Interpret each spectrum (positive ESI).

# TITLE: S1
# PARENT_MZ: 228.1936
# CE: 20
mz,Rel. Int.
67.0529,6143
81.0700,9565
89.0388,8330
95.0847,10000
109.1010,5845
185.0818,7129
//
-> Composition C13H26NO2+; not identified further. This scan alone may not settle the call. Retention 2095 s.

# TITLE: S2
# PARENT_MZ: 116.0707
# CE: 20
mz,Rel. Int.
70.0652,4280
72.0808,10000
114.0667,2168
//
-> Losses from the precursor: CO2 to 72.0808, CH2O2 to 70.0652. Fragment formulas: 72.0808 C4H10N+, 70.0652 C4H8N+. C5H10NO2+; most likely C5H9NO2 as [M+H]+. No structure assigned. Retention 2096 s.
Structure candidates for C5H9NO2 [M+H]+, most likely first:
- Proline, O=C(O)C1CCCN1, p=33%
- Allylglycine, C=CCC(N)C(=O)O, p=4%
- none of these, p=63%

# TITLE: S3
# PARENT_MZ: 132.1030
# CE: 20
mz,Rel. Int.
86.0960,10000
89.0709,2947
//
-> C6H14NO2+; most likely C6H13NO2 as [M+H]+. No structure assigned. Retention 2090 s.
Structure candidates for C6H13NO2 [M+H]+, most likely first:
- Leucine, CC(C)CC(N)C(=O)O, p=14%
- Isoleucine, CCC(C)C(N)C(=O)O, p=8%
- none of these, p=78%

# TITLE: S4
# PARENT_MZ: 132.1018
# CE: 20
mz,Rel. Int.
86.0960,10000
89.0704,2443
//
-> Losses from the precursor: CH2O2 to 86.0960. C6H14NO2+; most likely C6H13NO2 as [M+H]+. No structure assigned. Retention 2082 s.
Structure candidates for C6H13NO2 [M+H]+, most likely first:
- Leucine, CC(C)CC(N)C(=O)O, p=13%
- Isoleucine, CCC(C)C(N)C(=O)O, p=7%
- none of these, p=80%

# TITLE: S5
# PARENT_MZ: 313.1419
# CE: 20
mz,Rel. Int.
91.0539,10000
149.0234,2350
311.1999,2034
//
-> Likely Benzyl butyl phthalate, CCCCOC(=O)c1ccccc1C(=O)OCc1ccccc1 or a close isomer (C19H20O4, [M+H]+). Likely class: Benzene and substituted derivatives. This scan alone may not settle the call. Retention 2077 s.
Structure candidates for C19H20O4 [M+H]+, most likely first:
- Benzyl butyl phthalate, CCCCOC(=O)c1ccccc1C(=O)OCc1ccccc1, p=83%
- none of these, p=17%

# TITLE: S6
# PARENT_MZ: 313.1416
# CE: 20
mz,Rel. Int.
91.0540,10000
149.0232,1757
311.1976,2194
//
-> [M+H]+ of C19H20O4; a weak lead is Benzyl butyl phthalate, CCCCOC(=O)c1ccccc1C(=O)OCc1ccccc1 or something close to it. This scan alone may not settle the call. Retention 2082 s.
Structure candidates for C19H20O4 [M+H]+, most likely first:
- Benzyl butyl phthalate, CCCCOC(=O)c1ccccc1C(=O)OCc1ccccc1, p=54%
- 4-O-benzyl 1-O-butyl benzene-1,4-dicarboxylate, CCCCOC(=O)c1ccc(C(=O)OCc2ccccc2)cc1, p=4%
- none of these, p=42%

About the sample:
Organism or sample type: Homo sapiens
Acquired on: Bruker Impact II QqTOF
This injection: clinical group: decompensated NAFLD-related cirrhosis; method: HILIC; SeQuant ZIC-pHILIC Column; Bruker Impact II QqTOF; material: serum; chromatography: HILIC; SeQuant ZIC-pHILIC Column
Data set: Cirrhosis-related metabolomics study
